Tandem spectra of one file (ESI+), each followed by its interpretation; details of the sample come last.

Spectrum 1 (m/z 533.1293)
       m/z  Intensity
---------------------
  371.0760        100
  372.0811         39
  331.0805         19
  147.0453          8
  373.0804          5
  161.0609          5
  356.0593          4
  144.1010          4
Precursor loses C6H10O5 to 371.0760. Assigned ions: 371.0760 C19H15O8+, 161.0609 C10H9O2+, 147.0453 C9H7O2+. C25H25O13+; most likely C25H24O13 as [M+H]+. No structure assigned. Elutes at 4.2 min.
Structure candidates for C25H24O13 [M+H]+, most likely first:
- Oxovitisin A, COc1cc(-c2oc3cc(=O)cc4oc(O)cc(c2OC2OC(CO)C(O)C(O)C2O)c43)cc(OC)c1O 0.44
- not listed 0.56

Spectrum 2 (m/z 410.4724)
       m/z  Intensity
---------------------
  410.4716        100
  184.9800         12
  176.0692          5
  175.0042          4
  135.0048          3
Ion formula probably C28H60N+. Elutes at 12.6 min.

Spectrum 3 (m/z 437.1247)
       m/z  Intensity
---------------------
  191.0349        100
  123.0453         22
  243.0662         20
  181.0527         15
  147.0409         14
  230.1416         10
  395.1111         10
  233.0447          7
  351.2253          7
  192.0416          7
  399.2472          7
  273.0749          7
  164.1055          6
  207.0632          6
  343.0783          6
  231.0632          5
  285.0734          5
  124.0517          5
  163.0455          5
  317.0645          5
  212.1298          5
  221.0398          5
No annotation. Elutes at 4.3 min.

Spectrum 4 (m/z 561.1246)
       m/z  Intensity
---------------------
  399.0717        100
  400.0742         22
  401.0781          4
Precursor loses C6H10O5 to 399.0717. C26H25O14+; most likely C26H24O14 as [M+H]+. No structure assigned. Elutes at 3.6 min.
Structure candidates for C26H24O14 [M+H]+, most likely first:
- COc1cc(-c2oc3cc(=O)cc4oc(O)c(C=O)c(c2OC2OC(CO)C(O)C(O)C2O)c43)cc(OC)c1O 0.43
- COc1cc(-c2oc3cc(=O)cc4oc(C(=O)O)cc(c2OC2OC(CO)C(O)C(O)C2O)c43)cc(OC)c1O 0.14
- not listed 0.43

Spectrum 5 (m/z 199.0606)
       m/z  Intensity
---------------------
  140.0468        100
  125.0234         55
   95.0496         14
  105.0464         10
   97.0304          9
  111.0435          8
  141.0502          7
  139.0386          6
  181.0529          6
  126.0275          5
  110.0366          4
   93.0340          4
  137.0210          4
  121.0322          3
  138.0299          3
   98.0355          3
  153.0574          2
Peaks explained: 125.0234 C6H5O3+, 111.0435 C6H7O2+, 95.0496 C6H7O+. [M+H]+ of C9H10O5; probably Syringic acid, COc1cc(C(=O)O)cc(OC)c1O or a near isomer. Elutes at 3.9 min.
Structure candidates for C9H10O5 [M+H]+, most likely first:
- Syringic acid, COc1cc(C(=O)O)cc(OC)c1O 0.37
- not listed 0.63

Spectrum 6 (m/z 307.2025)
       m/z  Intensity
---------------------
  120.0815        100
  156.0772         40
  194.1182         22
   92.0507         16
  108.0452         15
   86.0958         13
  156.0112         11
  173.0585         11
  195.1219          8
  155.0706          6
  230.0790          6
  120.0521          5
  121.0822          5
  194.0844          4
C17H27N2O3+; most likely C17H26N2O3 as [M+H]+. No structure assigned. This scan alone may not settle the call. Elutes at 4.4 min.
Structure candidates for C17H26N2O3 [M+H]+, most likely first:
- CCOC(=O)C(CC(C)C)NC(=O)C(N)Cc1ccccc1 (in silico) 0.18
- not listed 0.82

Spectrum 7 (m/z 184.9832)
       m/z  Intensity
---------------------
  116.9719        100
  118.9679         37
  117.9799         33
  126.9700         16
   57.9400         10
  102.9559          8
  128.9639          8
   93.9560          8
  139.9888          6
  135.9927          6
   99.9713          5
Likely inorganic or metal-containing ion. Elutes at 11.8 min.

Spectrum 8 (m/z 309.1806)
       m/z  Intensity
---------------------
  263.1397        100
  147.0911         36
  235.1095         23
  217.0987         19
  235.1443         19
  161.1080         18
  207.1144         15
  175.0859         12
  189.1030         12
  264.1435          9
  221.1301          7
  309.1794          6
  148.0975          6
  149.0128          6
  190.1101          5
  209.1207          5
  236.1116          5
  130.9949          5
Precursor loses C2H6O to 263.1397. By mass alone: 161.1080 C10H13N2+, 148.0975 C6H14NO3+. Elutes at 6.0 min.

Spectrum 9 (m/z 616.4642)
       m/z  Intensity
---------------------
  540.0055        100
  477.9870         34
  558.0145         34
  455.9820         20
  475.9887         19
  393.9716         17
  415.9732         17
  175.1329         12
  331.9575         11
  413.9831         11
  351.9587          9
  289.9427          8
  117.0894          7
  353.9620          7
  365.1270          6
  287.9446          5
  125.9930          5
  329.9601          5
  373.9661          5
Ion formula probably C30H66NO11+. This scan alone may not settle the call. Much of the strong signal is not assigned to this ion. Elutes at 6.2 min.

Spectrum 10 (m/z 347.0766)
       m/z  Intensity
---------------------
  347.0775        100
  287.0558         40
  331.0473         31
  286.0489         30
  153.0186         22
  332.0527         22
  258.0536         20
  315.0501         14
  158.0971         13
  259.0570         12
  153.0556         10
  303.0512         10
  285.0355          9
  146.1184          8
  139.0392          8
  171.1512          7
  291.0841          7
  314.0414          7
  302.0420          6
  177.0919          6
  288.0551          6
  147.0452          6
Precursor loses CH4O to 315.0501, C2H4O2 to 287.0558. By mass alone: 146.1184 C7H16NO2+, 139.0392 C7H7O3+. Elutes at 4.1 min.

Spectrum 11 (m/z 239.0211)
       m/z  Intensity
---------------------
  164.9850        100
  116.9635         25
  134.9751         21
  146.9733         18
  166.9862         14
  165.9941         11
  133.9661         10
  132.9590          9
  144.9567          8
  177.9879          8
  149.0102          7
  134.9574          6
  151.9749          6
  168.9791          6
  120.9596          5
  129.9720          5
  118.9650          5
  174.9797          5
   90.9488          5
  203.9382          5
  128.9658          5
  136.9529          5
Likely inorganic or metal-containing ion. Elutes at 13.5 min.

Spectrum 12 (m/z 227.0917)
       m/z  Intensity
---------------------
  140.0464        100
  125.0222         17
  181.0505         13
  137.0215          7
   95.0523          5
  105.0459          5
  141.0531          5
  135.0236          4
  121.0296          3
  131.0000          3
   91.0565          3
Precursor loses C2H6O to 181.0505. C11H15O5+; most likely C11H14O5 as [M+H]+. No structure assigned. This spectrum alone may not be enough to confirm it. Elutes at 4.7 min.
Structure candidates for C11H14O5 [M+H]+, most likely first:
- ethyl 4-hydroxy-3,5-dimethoxybenzoate, CCOC(=O)c1cc(OC)c(O)c(OC)c1 0.47
- COc1cc(C(=O)CCO)cc(OC)c1O 0.06
- not listed 0.47

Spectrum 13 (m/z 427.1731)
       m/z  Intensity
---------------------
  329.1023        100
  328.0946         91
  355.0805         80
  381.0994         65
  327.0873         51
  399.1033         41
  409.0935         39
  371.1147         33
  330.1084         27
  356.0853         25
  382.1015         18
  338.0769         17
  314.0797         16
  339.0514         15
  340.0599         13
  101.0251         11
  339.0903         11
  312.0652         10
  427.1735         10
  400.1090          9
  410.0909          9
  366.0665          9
Not annotated. Elutes at 5.0 min.

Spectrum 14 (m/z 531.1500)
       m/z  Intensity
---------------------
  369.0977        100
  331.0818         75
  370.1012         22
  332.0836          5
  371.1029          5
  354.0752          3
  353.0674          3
Precursor loses C6H10O5 to 369.0977. Fragments: 369.0977 C20H17O7+, 331.0818 C17H15O7+. Ion formula probably C26H27O12+. Elutes at 3.8 min.

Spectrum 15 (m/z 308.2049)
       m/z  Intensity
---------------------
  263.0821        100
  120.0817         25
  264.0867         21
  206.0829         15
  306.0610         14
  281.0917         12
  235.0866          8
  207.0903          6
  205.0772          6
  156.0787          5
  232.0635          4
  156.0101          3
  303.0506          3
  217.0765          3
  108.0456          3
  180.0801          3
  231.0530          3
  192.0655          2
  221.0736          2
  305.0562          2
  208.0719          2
Ion formula probably C17H27N2O3+. The selected precursor is its M+1 isotope peak. Elutes at 4.6 min.

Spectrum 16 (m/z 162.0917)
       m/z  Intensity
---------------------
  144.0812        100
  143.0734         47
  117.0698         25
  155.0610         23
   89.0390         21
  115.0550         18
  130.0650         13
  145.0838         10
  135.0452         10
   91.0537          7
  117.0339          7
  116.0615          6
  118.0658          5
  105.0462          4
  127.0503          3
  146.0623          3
Precursor loses H2O to 144.0812, CH4O to 130.0650, CH3NO to 117.0698. Main product ions: 144.0812 C10H10N+, 117.0698 C9H9+. Likely Indole-3-ethanol, OCCc1c[nH]c2ccccc12 (C10H11NO, [M+H]+). Elutes at 3.9 min.
Structure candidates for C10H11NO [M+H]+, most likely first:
- Indole-3-ethanol, OCCc1c[nH]c2ccccc12 0.75
- not listed 0.25

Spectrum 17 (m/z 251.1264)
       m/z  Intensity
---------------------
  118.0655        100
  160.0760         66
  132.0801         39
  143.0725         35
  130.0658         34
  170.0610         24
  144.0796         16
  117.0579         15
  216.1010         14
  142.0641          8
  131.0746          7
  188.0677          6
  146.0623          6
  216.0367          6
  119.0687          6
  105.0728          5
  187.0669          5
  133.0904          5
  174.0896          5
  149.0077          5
By mass alone: 130.0658 C9H8N+, 118.0655 C8H8N+. Commonly read as 130.0658 (indole methylene), though other structures fit. Elutes at 4.8 min.

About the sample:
Source given for the study: food metagenome
Acquired on: maXis
Material: Kinsella estates wine 3 a from bottle; b from glass, undrunk; cabernet sauvignon 2012
Method: dilution 1x
Project: GFOP - subsets - Qemistree
Tags: food, global foodomics
MassIVE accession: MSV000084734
